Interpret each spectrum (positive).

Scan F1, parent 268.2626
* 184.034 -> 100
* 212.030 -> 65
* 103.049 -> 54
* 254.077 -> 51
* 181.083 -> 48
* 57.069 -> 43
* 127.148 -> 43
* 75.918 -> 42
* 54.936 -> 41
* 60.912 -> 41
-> Fragments with one fitting formula: 127.148 C9H19+, 57.069 C4H9+. Retention time: 983 s. CE 15.

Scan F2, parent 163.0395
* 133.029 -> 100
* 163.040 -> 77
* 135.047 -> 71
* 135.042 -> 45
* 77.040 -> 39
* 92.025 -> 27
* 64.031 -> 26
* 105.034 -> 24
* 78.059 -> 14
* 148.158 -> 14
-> Mass differences fit CH2O to 133.029, C3H2O3 to 77.040. Retention time: 912 s. CE 15.

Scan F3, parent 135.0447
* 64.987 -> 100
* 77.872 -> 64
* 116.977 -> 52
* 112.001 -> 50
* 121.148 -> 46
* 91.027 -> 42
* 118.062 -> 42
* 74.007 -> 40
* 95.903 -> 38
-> Tentative composition C8H7O2+. Possibly formed in the source. Much of the strong signal is not assigned to this ion. Retention time: 911 s. CE 15.

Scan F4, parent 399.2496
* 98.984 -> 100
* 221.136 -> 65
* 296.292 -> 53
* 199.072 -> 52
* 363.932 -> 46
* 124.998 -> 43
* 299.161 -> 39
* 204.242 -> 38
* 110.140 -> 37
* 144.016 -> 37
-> Tentative composition C18H40O7P+. Much of the strong signal is not assigned to this ion. Retention time: 923 s. CE 15.

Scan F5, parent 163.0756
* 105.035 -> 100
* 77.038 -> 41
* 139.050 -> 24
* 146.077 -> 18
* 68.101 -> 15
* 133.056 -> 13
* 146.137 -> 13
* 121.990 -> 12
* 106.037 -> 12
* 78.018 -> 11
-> Tentative formulas, best first: C10H11O2+, score 0.17. Retention time: 901 s. CE 15.

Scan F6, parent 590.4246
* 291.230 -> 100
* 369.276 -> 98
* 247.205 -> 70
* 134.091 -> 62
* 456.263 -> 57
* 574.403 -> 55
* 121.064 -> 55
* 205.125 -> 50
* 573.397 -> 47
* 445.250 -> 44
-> Tentative composition C31H60NO9+. The call may need more than this one scan. Retention time: 982 s. CE 15.

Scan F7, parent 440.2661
* 99.008 -> 100 = C4H3O3+
* 101.024 -> 36 = C4H5O3+
* 180.980 -> 27 = C4H5O6S+
* 117.019 -> 21 = C4H5O4+
* 134.975 -> 18 = C3H3O4S+
* 71.013 -> 10 = C3H3O2+
* 73.028 -> 7 = C3H5O2+
* 162.969 -> 3
* 182.977 -> 3
-> Tentative composition C20H42NO7S+. Another ion of the same compound would help confirm this. Retention time: 938 s. CE 15.

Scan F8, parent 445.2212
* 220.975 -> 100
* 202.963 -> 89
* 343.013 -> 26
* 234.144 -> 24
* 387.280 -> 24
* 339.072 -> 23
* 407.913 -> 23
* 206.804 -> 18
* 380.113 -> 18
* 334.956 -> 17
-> Tentative composition C20H38NaO7S+. Another ion of the same compound would help confirm this. Much of the strong signal is not assigned to this ion. Retention time: 938 s. CE 15.

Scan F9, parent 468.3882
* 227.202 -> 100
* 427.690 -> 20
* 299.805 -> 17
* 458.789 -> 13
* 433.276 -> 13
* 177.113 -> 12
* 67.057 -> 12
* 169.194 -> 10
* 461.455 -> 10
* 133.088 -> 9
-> Fragments with one fitting formula: 169.194 C12H25+. Retention time: 948 s. CE 15.

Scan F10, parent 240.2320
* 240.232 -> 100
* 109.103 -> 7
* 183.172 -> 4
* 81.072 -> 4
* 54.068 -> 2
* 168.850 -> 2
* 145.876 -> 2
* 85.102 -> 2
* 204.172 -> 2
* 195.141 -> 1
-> Ion formula C15H30NO+; adduct and structure open. Possibly formed in the source. Retention time: 902 s. CE 15.

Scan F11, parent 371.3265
* 268.263 -> 100 = C17H34NO+
* 269.266 -> 18
-> Tentative composition C21H43N2O3+. Retention time: 952 s. CE 15.

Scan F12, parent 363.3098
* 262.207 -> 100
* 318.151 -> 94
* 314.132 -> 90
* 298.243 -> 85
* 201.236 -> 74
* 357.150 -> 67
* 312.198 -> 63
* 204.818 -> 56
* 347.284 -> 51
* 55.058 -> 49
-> Unknown. Retention time: 943 s. CE 15.

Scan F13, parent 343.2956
* 240.232 -> 100 = C15H30NO+
* 241.235 -> 12
-> Tentative composition C19H39N2O3+. Retention time: 906 s. CE 15.

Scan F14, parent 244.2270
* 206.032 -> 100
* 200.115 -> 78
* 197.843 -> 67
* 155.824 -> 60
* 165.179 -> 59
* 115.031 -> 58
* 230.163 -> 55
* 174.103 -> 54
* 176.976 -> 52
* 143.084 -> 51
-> Tentative composition C14H30NO2+. Much of the strong signal is not assigned to this ion. Retention time: 917 s. CE 15.

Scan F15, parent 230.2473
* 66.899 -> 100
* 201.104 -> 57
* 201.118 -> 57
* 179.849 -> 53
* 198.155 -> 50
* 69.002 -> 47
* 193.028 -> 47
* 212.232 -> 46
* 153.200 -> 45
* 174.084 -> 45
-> Tentative composition C14H32NO+. Much of the strong signal is not assigned to this ion. Retention time: 907 s. CE 15.

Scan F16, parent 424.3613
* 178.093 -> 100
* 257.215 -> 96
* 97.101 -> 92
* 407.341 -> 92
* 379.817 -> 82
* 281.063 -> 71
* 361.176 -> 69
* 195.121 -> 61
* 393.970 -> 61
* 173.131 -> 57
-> Tentative composition C22H50NO6+. Much of the strong signal is not assigned to this ion. Retention time: 947 s. CE 15.

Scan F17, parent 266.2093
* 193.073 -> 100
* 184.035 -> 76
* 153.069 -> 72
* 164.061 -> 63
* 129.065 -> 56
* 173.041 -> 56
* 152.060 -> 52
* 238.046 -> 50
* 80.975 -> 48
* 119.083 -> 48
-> Tentative composition C14H29NNaO2+. Another ion of the same compound would help confirm this. Much of the strong signal is not assigned to this ion. Retention time: 918 s. CE 15.

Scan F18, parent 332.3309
* 332.331 -> 100 = C23H42N+ precursor
* 240.268 -> 86 = C16H34N+ (loss of C7H8)
* 91.054 -> 49 = C7H7+
* 241.271 -> 10
* 251.143 -> 8
* 225.941 -> 8
* 114.002 -> 6
* 187.121 -> 6
* 114.023 -> 6
* 243.104 -> 6
-> Tentatively Benzyl-dimethyl-tetradecylammonium, CCCCCCCCCCCCCC[N+](C)(C)Cc1ccccc1 or a related isomer (C23H42N, [M]+). Retention time: 976 s. CE 15.
Chance of each structure for C23H42N [M]+: 0.62 Benzyl-dimethyl-tetradecylammonium, CCCCCCCCCCCCCC[N+](C)(C)Cc1ccccc1; 0.07 benzyl-ethyl-methyl-tridecylazanium, CCCCCCCCCCCCC[N+](C)(CC)Cc1ccccc1; 0.31 something else

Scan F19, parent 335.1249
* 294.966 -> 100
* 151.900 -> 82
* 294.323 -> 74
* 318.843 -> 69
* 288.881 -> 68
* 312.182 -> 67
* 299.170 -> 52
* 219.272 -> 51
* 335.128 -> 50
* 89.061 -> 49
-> Fragments with one fitting formula: 89.061 C4H9O2+. Retention time: 909 s. CE 15.

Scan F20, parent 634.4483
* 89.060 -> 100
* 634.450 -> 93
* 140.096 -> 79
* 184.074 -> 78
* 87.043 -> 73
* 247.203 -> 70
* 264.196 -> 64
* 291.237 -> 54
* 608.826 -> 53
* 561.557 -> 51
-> Fragments with one fitting formula: 89.060 C4H9O2+, 87.043 C4H7O2+. Retention time: 984 s. CE 15.

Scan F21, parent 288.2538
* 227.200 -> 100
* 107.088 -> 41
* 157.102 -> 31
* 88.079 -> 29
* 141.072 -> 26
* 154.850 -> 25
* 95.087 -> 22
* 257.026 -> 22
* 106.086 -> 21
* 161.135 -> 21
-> Tentatively Lauryl diethanolamide, CCCCCCCCCCCC(=O)N(CCO)CCO or a related isomer (C16H33NO3, [M+H]+). Much of the strong signal is not assigned to this ion. Retention time: 914 s. CE 15.

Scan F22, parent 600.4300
* 227.201 -> 100 = C14H27O2+
* 228.204 -> 13
* 583.405 -> 10 = C29H59O11+ (loss of NH3)
* 228.209 -> 5
* 133.087 -> 4
-> Ion C29H62NO11+, likely [M+NH4]+ of C29H58O11; structure open. This scan alone may not settle the call. Retention time: 958 s. CE 15.
Chance of each structure for C29H58O11 [M+NH4]+: 0.04 CCCCCCCCCCCC(=O)OCCOCCOCCOCCOCC(O)COCCOCCOCCO (in silico); 0.04 CCCCCCCCCCCC(=O)OCCOCC(O)COCCOCCOCCOCCOCCOCCO (in silico); 0.03 CCCCCCCCCCCC(=O)OCCOCCOCCOCCOCCOCCOCCOCC(O)CO (in silico); 0.89 something else

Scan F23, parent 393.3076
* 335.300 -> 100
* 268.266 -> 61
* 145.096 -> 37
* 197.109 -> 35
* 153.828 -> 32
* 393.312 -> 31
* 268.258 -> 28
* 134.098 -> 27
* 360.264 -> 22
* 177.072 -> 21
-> Tentative composition C21H42N2NaO3+. Another ion of the same compound would help confirm this. Retention time: 954 s. CE 15.

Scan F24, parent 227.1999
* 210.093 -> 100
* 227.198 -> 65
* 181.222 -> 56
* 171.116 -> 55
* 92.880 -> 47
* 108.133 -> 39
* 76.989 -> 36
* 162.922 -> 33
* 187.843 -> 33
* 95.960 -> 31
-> Tentative composition C14H27O2+. Another ion of the same compound would help confirm this. Much of the strong signal is not assigned to this ion. Retention time: 919 s. CE 15.

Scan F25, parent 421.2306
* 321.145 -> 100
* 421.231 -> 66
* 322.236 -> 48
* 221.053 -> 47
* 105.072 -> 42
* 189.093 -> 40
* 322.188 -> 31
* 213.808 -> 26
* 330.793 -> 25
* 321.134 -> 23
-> [M+Na]+ of C18H39O7P; best candidate, uncertain: Tri(butoxyethyl)phosphate, CCCCOCCOP(=O)(OCCOCCCC)OCCOCCCC. Retention time: 925 s. CE 15.

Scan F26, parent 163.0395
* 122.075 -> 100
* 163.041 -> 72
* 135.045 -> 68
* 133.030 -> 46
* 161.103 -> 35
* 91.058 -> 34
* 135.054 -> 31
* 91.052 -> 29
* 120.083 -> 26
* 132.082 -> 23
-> Mass differences fit CO to 135.045, CH2O to 133.030. Retention time: 975 s. CE 15.

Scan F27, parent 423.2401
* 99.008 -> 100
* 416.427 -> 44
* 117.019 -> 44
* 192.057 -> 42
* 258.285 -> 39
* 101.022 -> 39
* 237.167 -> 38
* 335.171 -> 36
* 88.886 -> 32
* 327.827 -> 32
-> Tentative composition C20H39O7S+. This scan alone may not settle the call. Much of the strong signal is not assigned to this ion. Retention time: 938 s. CE 15.

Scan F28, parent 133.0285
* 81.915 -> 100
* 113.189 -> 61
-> Ion formula C8H5O2+; adduct and structure open. Possibly formed in the source. Much of the strong signal is not assigned to this ion. Retention time: 913 s. CE 15.

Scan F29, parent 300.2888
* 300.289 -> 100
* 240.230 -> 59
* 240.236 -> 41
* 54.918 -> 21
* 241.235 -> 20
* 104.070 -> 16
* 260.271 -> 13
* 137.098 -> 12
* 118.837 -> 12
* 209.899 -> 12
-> Tentative composition C18H38NO2+. Retention time: 941 s. CE 15.

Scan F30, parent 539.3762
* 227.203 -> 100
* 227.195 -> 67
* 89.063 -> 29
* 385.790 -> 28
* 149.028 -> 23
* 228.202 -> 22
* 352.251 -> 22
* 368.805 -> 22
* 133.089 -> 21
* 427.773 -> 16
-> Unassigned. Retention time: 954 s. CE 15.

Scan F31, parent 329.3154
* 240.267 -> 100 = C16H34N+ (loss of C3H7NO2)
* 268.262 -> 64 = C17H34NO+ (loss of C2H7NO)
* 91.055 -> 50 = C7H7+
* 241.273 -> 14
* 269.267 -> 7
* 161.069 -> 6
* 145.067 -> 6
* 269.325 -> 5
* 285.880 -> 5
* 168.963 -> 4
-> Tentative composition C19H41N2O2+. The call may need more than this one scan. Retention time: 932 s. CE 15.
Chance of each structure for C19H40N2O2 [M+H]+: 0.29 N,N-dimethyl-3-(tetradecanoylamino)propan-1-amine oxide, CCCCCCCCCCCCCC(=O)NCCC[N+](C)(C)[O-]; 0.71 something else

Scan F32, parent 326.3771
* 326.376 -> 100 = C22H48N+ precursor
* 186.221 -> 19 = C12H28N+
* 268.265 -> 11
* 152.129 -> 3
* 187.223 -> 3
* 164.132 -> 2
* 219.185 -> 2
* 123.119 -> 2
* 200.086 -> 2
* 320.342 -> 2
-> Tentatively Didecyl-dimethylammonium, CCCCCCCCCC[N+](C)(C)CCCCCCCCCC or a related isomer (C22H48N, [M]+). Retention time: 946 s. CE 15.
Chance of each structure for C22H48N [M]+: 0.56 Didecyl-dimethylammonium, CCCCCCCCCC[N+](C)(C)CCCCCCCCCC; 0.44 something else

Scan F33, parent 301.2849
* 240.233 -> 100 = C15H30NO+ (loss of C2H7NO)
* 241.233 -> 24
* 212.236 -> 18 = C14H30N+ (loss of C3H7NO2)
* 91.056 -> 15 = C7H7+
* 91.052 -> 11 = C2H7N2O2+
* 105.070 -> 9 = C8H9+
* 152.008 -> 8
* 160.188 -> 8
* 197.157 -> 7
* 242.079 -> 7
-> Tentative composition C17H37N2O2+. The spectrum may be mixed. Retention time: 914 s. CE 15.
Chance of each structure for C17H36N2O2 [M+H]+: 0.38 lauramidopropyl dimethylamine oxide, CCCCCCCCCCCC(=O)NCCC[N+](C)(C)[O-]; 0.62 something else

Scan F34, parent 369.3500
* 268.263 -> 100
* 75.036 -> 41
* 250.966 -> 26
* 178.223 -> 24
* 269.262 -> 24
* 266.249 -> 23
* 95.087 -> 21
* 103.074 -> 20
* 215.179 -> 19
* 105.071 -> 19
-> Tentative composition C27H45+. The call may need more than this one scan. Much of the strong signal is not assigned to this ion. Retention time: 929 s. CE 15.

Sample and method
MS platform: Waters SYNAPT G2-S
